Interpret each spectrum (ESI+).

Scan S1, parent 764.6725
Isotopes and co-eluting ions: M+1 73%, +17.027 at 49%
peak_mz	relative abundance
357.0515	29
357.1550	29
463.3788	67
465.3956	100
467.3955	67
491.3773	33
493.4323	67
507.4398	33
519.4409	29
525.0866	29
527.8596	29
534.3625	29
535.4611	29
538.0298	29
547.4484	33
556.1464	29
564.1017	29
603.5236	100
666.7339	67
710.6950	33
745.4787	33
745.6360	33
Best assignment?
Best ion formula, uncertain: C47H90NO6+. Some main peaks are unassigned, so the spectrum may be mixed. Eluted at 589 s.

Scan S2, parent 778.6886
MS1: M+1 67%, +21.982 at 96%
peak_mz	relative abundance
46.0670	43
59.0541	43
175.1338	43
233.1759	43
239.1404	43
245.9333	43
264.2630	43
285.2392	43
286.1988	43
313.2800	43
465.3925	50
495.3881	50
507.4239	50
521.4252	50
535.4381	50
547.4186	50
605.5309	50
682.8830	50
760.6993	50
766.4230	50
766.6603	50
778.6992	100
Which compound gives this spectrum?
Best ion formula, uncertain: C48H92NO6+. This scan alone may not settle the call. Some main peaks are unassigned, so the spectrum may be mixed. Eluted at 591 s.

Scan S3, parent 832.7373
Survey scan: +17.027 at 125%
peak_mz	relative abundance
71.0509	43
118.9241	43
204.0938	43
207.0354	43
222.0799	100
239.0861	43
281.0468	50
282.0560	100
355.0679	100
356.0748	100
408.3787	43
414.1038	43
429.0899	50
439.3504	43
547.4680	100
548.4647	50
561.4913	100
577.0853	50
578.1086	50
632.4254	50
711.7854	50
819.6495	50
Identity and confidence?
Best ion formula, uncertain: C52H98NO6+. Eluted at 591 s.

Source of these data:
Species: Haliotis discus hannai
Instrument: ABI Sciex 5600 TripleTOF
Sample metadata: material: hepatopancreas; treatment: 31 °C acute heat for 3 hours; method: positive ion mode, HILIC; acclimation: 30 °C for 62 days; chromatography: HILIC; Acquity UPLC BEH Amide (100 x 2.1mm, 1.7µm); heat exposure: group H exposure to 31°C for 3hours
Title: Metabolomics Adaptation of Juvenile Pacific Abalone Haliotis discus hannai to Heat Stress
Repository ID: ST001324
